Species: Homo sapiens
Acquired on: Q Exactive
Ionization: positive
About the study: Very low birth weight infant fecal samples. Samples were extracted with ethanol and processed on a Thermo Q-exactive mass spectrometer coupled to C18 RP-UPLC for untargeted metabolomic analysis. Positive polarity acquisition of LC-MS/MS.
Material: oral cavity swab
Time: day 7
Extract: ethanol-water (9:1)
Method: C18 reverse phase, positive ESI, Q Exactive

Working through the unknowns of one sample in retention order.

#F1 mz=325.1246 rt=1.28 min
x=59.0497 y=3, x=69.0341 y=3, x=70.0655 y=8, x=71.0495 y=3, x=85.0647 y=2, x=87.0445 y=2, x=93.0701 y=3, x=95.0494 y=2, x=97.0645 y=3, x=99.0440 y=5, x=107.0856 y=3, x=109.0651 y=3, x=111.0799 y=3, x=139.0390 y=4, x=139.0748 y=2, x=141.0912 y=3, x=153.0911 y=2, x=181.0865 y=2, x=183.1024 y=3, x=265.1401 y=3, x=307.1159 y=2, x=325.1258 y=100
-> Small ions: 141.0912 C8H13O2+, 139.0390 C7H7O3+, 109.0651 C7H9O+, 107.0856 C8H11+, 95.0494 C6H7O+, 93.0701 C7H9+, 87.0445 C4H7O2+, 71.0495 C4H7O+, 70.0655 C4H8N+, 69.0341 C4H5O+, 59.0497 C3H7O+.

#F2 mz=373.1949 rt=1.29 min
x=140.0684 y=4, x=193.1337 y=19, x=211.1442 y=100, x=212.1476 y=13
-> Best ion formula, uncertain: C17H29N2O7+.
Peak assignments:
193.1337 C11H17N2O+
211.1442 C11H19N2O2+

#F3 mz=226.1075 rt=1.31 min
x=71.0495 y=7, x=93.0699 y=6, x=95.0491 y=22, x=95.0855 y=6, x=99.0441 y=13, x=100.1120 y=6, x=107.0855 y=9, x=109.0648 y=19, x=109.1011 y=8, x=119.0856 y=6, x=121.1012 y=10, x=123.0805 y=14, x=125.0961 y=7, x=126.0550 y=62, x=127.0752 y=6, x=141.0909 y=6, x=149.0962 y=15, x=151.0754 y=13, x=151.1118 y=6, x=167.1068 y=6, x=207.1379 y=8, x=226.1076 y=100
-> Likely formula C11H15NO4 ([M+H]+, ion C11H16NO4+). A better scan would help confirm this.
Peak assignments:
71.0495 C4H7O+
93.0699 C7H9+
95.0491 C6H7O+
95.0855 C7H11+
99.0441 C5H7O2+
107.0855 C8H11+
109.0648 C7H9O+
109.1011 C8H13+
119.0856 C9H11+
126.0550 C6H8NO2+
127.0752 C7H11O2+ (C4H5NO2 lost)
141.0909 C8H13O2+ (C3H3NO2 lost)
151.0754 C9H11O2+ (C2H5NO2 lost)
151.1118 C10H15O+ (CHNO3 lost)
167.1068 C10H15O2+ (CHNO2 lost)
226.1076 C11H16NO4+ (precursor)

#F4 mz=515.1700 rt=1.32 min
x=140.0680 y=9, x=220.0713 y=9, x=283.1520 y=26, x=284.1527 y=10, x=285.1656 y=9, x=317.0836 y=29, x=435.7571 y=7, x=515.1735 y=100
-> Best ion formula, uncertain: C21H32NaO13+. A better scan would help confirm this.
Peak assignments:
220.0713 C10H13NaO4+•
283.1520 C13H24NaO5+
317.0836 C11H18NaO9+
515.1735 C21H32NaO13+ (precursor)

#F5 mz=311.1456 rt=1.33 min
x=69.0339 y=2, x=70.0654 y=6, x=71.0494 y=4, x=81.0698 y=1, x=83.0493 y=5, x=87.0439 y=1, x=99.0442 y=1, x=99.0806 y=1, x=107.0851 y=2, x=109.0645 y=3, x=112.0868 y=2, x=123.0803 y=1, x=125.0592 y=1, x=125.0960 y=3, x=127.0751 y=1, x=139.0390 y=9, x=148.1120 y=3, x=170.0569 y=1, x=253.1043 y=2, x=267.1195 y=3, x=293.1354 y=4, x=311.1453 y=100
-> Ranked ion formulas (unconfirmed): C12H19N6O4+ (100% of fragment height). If right, neutral C12H18N6O4, [M+H]+. Under C12H19N6O4+: peaks explained: 293.1354 C12H17N6O3+, 267.1195 C10H15N6O3+, 253.1043 C9H13N6O3+, 170.0569 C6H8N3O3+, 139.0390 C7H7O3+, 127.0751 C7H11O2+, 125.0592 C7H9O2+, 112.0868 C5H10N3+, 109.0645 C7H9O+, 107.0851 C8H11+, 99.0806 C6H11O+, 99.0442 C5H7O2+, 87.0439 C4H7O2+, 83.0493 C5H7O+, 81.0698 C6H9+, 71.0494 C4H7O+, 70.0654 C4H8N+, 69.0339 C4H5O+. Precursor loses H2O to 293.1354.

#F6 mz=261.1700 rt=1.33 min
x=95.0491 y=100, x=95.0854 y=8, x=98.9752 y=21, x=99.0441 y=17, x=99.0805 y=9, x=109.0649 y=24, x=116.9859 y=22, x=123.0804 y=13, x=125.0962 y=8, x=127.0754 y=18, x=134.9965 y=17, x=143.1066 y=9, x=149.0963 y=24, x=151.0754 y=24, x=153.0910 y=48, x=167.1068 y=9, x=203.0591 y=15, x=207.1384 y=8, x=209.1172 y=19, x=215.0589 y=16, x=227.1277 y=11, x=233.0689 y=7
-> Best ion formula, uncertain: C13H25O5+.
Peak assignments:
95.0491 C6H7O+
95.0854 C7H11+
99.0441 C5H7O2+
99.0805 C6H11O+
109.0649 C7H9O+
127.0754 C7H11O2+
143.1066 C8H15O2+
167.1068 C10H15O2+ (C3H10O3 lost)
207.1384 C13H19O2+ (3 H2O lost)
209.1172 C12H17O3+ (CH8O2 lost)
227.1277 C12H19O4+ (CH6O lost)

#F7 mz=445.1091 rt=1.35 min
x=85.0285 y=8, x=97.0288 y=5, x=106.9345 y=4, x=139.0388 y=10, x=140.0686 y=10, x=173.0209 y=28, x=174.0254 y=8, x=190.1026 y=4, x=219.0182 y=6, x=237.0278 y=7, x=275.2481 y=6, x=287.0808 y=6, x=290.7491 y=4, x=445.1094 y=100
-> Small ions: 97.0288 C5H5O2+, 85.0285 C4H5O2+.

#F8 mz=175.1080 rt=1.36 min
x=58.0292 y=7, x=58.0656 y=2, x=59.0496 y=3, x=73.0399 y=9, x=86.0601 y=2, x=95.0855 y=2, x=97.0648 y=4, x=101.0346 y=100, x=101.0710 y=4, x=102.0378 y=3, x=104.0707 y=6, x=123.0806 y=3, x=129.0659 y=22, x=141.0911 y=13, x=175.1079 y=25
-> Likely formula C7H14N2O3 ([M+H]+, ion C7H15N2O3+).
Peak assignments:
58.0292 C2H4NO+
73.0399 C2H5N2O+
97.0648 C6H9O+ (CH6N2O2 lost)
101.0346 C3H5N2O2+ (C4H10O lost)
101.0710 C4H9N2O+ (C3H6O2 lost)
104.0707 C4H10NO2+ (C3H5NO lost)
129.0659 C5H9N2O2+ (C2H6O lost)
175.1079 C7H15N2O3+ (precursor)
Chance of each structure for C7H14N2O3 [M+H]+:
0.34 4,5-diethoxyimidazolidin-2-one, CCOC1NC(=O)NC1OCC
0.66 none of these

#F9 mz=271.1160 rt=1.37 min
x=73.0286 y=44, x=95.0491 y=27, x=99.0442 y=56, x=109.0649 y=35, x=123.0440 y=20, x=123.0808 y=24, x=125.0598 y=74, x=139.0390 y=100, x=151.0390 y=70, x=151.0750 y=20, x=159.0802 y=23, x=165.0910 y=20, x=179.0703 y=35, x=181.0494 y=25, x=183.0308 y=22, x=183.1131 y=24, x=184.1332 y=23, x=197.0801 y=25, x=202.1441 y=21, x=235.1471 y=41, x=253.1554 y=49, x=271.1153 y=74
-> Best ion formula, uncertain: C11H20NaO6+. This ion alone may not settle the call.
Peak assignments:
73.0286 C3H5O2+
95.0491 C6H7O+
99.0442 C5H7O2+
109.0649 C7H9O+
123.0440 C7H7O2+
125.0598 C7H9O2+
139.0390 C7H7O3+
151.0390 C8H7O3+
151.0750 C9H11O2+
165.0910 C10H13O2+
179.0703 C10H11O3+ (CH9NaO3 lost)
197.0801 C10H13O4+ (CH7NaO2 lost)
271.1153 C11H20NaO6+ (precursor)

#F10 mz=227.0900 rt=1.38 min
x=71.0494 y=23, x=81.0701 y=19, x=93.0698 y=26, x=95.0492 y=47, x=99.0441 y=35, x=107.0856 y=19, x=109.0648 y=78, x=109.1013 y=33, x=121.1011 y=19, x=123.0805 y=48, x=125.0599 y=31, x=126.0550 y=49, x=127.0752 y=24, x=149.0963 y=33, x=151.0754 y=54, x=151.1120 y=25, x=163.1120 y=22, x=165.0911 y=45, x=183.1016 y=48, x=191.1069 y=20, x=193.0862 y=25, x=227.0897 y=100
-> Small ions: 151.1120 C10H15O+, 125.0599 C7H9O2+, 109.1013 C8H13+, 109.0648 C7H9O+, 107.0856 C8H11+, 99.0441 C5H7O2+, 95.0492 C6H7O+, 93.0698 C7H9+, 81.0701 C6H9+, 71.0494 C4H7O+.

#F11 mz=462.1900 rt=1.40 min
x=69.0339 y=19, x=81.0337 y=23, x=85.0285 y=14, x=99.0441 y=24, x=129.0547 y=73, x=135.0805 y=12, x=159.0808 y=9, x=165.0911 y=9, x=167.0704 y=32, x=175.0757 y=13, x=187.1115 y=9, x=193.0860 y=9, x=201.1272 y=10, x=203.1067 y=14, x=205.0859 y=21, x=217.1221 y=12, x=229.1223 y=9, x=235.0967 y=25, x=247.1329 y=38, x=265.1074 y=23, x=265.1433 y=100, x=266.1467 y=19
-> Ranked ion formulas (unconfirmed): C27H28NO6+ (95% of fragment height); C19H32N3O8S+ (100% of fragment height). Under C27H28NO6+: assigned ions: 265.1433 C15H21O4+, 265.1074 C14H17O5+, 247.1329 C15H19O3+, 235.0967 C13H15O4+, 229.1223 C15H17O2+, 217.1221 C14H17O2+, 205.0859 C12H13O3+, 203.1067 C13H15O2+, 201.1272 C14H17O+, 193.0860 C11H13O3+, 187.1115 C13H15O+, 175.0757 C11H11O2+, 167.0704 C9H11O3+, 165.0911 C10H13O2+, 159.0808 C11H11O+, 129.0547 C6H9O3+, 99.0441 C5H7O2+, 85.0285 C4H5O2+, 81.0337 C5H5O+, 69.0339 C4H5O+.

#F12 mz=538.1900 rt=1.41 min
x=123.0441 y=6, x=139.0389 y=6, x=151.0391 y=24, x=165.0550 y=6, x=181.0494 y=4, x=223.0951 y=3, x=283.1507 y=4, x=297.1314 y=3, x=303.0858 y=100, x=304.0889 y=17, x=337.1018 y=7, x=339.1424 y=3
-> Ranked ion formulas (unconfirmed): C23H33NNaO12+ (97% of fragment height). Small ions: 123.0441 C7H7O2+.

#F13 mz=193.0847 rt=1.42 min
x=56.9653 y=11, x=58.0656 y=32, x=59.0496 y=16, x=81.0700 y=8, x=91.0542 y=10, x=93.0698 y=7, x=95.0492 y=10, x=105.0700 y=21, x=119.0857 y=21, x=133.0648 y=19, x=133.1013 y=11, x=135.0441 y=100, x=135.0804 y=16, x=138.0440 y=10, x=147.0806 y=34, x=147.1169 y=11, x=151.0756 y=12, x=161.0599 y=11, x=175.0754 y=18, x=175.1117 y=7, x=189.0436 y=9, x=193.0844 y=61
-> Precursor loses C2H4O2 to 133.0648. Small ions: 119.0857 C9H11+, 105.0700 C8H9+, 95.0492 C6H7O+, 93.0698 C7H9+, 91.0542 C7H7+, 81.0700 C6H9+, 59.0496 C3H7O+, 58.0656 C3H8N+.

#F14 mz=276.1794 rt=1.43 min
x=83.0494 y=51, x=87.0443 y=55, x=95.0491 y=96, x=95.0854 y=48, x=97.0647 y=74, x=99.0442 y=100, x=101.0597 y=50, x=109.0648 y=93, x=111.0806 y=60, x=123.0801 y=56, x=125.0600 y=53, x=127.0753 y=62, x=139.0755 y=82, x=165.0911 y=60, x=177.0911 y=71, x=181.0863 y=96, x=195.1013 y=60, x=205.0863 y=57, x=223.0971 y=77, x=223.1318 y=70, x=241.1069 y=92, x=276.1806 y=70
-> Best ion formula, uncertain: C13H26NO5+. This ion alone may not settle the call.
Peak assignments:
83.0494 C5H7O+
87.0443 C4H7O2+
95.0491 C6H7O+
95.0854 C7H11+
97.0647 C6H9O+
99.0442 C5H7O2+
101.0597 C5H9O2+
109.0648 C7H9O+
111.0806 C7H11O+
125.0600 C7H9O2+
127.0753 C7H11O2+
139.0755 C8H11O2+
165.0911 C10H13O2+
177.0911 C11H13O2+ (C2H13NO3 lost)
181.0863 C10H13O3+ (C3H13NO2 lost)
195.1013 C11H15O3+ (C2H11NO2 lost)
223.1318 C13H19O3+ (2 H2O + NH3 lost)
276.1806 C13H26NO5+ (precursor)

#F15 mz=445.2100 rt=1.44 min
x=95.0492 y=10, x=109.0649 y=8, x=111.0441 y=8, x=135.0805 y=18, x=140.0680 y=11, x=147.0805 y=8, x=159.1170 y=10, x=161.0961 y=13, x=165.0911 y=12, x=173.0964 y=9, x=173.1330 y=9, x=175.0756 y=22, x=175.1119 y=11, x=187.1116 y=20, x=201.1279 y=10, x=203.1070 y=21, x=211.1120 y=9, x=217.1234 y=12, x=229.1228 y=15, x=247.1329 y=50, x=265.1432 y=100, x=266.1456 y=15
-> Likely dihydrophaseic acid 4-O-glucoside, CC(C=CC1(O)C2(C)COC1(C)CC(OC1OC(CO)C(O)C(O)C1O)C2)=CC(=O)O or a close isomer (C21H32O10, [M+H]+). Class: Prenol lipids.
Peak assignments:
95.0492 C6H7O+
109.0649 C7H9O+
111.0441 C6H7O2+
147.0805 C10H11O+
159.1170 C12H15+
161.0961 C11H13O+
165.0911 C10H13O2+
173.0964 C12H13O+
173.1330 C13H17+
175.0756 C11H11O2+
175.1119 C12H15O+
187.1116 C13H15O+
201.1279 C14H17O+
203.1070 C13H15O2+
211.1120 C15H15O+
217.1234 C14H17O2+
229.1228 C15H17O2+
247.1329 C15H19O3+
265.1432 C15H21O4+
Chance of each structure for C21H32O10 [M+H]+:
0.84 dihydrophaseic acid 4-O-glucoside, CC(C=CC1(O)C2(C)COC1(C)CC(OC1OC(CO)C(O)C(O)C1O)C2)=CC(=O)O
0.16 none of these

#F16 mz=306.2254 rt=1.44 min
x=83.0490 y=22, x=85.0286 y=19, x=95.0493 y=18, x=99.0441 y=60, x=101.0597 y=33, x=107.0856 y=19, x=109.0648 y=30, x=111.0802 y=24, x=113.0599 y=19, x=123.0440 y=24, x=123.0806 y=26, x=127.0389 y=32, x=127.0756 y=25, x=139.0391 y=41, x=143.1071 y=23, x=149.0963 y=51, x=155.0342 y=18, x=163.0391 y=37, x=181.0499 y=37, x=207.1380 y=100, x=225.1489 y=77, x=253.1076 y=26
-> Best ion formula, uncertain: C15H32NO5+. A better scan would help confirm this.
Peak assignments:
83.0490 C5H7O+
85.0286 C4H5O2+
95.0493 C6H7O+
99.0441 C5H7O2+
101.0597 C5H9O2+
107.0856 C8H11+
109.0648 C7H9O+
111.0802 C7H11O+
113.0599 C6H9O2+
123.0440 C7H7O2+
127.0389 C6H7O3+
127.0756 C7H11O2+
139.0391 C7H7O3+
143.1071 C8H15O2+
207.1380 C13H19O2+ (C2H13NO3 lost)
225.1489 C13H21O3+ (C2H11NO2 lost)

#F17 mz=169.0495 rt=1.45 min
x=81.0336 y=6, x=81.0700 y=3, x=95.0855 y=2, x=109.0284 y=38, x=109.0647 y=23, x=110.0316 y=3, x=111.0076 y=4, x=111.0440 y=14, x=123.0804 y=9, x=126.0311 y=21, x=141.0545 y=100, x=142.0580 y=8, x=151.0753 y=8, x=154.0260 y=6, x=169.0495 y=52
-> Likely formula C8H8O4 ([M+H]+, ion C8H9O4+).
Peak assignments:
81.0336 C5H5O+ (C3H4O3 lost)
109.0284 C6H5O2+ (C2H4O2 lost)
111.0440 C6H7O2+ (C2H2O2 lost)
126.0311 C6H6O3+•
141.0545 C7H9O3+ (CO lost)
169.0495 C8H9O4+ (precursor)
Chance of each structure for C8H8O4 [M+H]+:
0.30 2,6-Dimethoxyquinone, COC1=CC(=O)C=C(OC)C1=O
0.17 2,5-Dimethoxy-1,4-benzoquinone, COC1=CC(=O)C(OC)=CC1=O
0.09 4,5-dimethoxycyclohexa-3,5-diene-1,2-dione, COC1=CC(=O)C(=O)C=C1OC
0.05 3,5-dimethoxycyclohexa-3,5-diene-1,2-dione, COC1=CC(=O)C(=O)C(OC)=C1
0.39 none of these

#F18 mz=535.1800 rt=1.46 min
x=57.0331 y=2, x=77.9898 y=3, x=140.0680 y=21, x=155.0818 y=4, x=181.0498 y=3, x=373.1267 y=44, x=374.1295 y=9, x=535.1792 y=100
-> Ion formula C24H32NaO12+; adduct and structure open. A better scan would help confirm this.
Peak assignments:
57.0331 C3H5O+
181.0498 C9H9O4+
373.1267 C18H22NaO7+
535.1792 C24H32NaO12+ (precursor)

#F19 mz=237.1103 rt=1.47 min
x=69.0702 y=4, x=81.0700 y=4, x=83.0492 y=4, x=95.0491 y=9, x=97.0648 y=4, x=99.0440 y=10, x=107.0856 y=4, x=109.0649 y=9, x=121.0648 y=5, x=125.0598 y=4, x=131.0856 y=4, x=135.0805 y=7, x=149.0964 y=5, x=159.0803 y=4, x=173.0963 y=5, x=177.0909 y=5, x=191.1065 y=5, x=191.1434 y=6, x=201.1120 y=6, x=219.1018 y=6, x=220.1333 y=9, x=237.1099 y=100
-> Likely formula C11H18O4 ([M+Na]+, ion C11H18NaO4+). A better scan would help confirm this.
Peak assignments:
69.0702 C5H9+
81.0700 C6H9+
83.0492 C5H7O+
95.0491 C6H7O+
97.0648 C6H9O+
99.0440 C5H7O2+
107.0856 C8H11+
109.0649 C7H9O+
121.0648 C8H9O+
125.0598 C7H9O2+
131.0856 C10H11+
159.0803 C11H11O+ (H7NaO3 lost)
177.0909 C11H13O2+ (H5NaO2 lost)
201.1120 C10H17O4+ (CHNa lost)
237.1099 C11H18NaO4+ (precursor)

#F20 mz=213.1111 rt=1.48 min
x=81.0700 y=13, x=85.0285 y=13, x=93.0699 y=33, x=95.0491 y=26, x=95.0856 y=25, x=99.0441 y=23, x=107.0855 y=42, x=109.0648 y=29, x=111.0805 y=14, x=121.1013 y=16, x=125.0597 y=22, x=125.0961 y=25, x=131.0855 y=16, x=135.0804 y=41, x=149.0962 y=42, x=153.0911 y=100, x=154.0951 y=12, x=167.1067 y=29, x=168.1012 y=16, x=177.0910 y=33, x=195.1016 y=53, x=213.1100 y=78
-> Ranked ion formulas (unconfirmed): C11H17O4+ (96% of fragment height). Under C11H17O4+: main product ions: 195.1016 C11H15O3+, 177.0910 C11H13O2+, 167.1067 C10H15O2+, 153.0911 C9H13O2+, 131.0855 C10H11+, 125.0597 C7H9O2+, 111.0805 C7H11O+, 109.0648 C7H9O+, 107.0855 C8H11+, 99.0441 C5H7O2+, 95.0856 C7H11+, 95.0491 C6H7O+, 93.0699 C7H9+, 85.0285 C4H5O2+, 81.0700 C6H9+. Precursor loses H2O to 195.1016, 2 H2O to 177.0910, CH2O2 to 167.1067, C2H4O2 to 153.0911.

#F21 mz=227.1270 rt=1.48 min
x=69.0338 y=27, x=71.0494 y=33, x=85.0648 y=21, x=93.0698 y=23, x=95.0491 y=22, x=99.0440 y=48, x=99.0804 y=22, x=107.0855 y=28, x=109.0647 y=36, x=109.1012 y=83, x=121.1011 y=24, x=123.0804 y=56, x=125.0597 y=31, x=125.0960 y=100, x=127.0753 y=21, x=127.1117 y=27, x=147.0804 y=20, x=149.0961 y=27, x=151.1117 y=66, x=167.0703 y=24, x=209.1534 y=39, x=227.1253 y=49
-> Ion formula C12H19O4+; adduct and structure open. A better scan would help confirm this.
Peak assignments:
69.0338 C4H5O+
71.0494 C4H7O+
85.0648 C5H9O+
93.0698 C7H9+
95.0491 C6H7O+
99.0440 C5H7O2+
99.0804 C6H11O+
107.0855 C8H11+
109.0647 C7H9O+
109.1012 C8H13+
125.0597 C7H9O2+
127.0753 C7H11O2+
127.1117 C8H15O+
147.0804 C10H11O+ (C2H8O3 lost)
151.1117 C10H15O+ (C2H4O3 lost)
167.0703 C9H11O3+ (C3H8O lost)
227.1253 C12H19O4+ (precursor)

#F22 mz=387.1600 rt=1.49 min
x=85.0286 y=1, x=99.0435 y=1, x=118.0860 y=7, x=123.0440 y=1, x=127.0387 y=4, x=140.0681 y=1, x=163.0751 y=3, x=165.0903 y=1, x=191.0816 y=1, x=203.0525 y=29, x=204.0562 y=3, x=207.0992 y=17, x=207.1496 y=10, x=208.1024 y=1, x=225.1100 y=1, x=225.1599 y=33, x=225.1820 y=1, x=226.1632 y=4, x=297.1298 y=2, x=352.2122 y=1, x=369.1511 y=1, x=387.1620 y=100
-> Likely formula C16H28O9 ([M+Na]+, ion C16H28NaO9+).
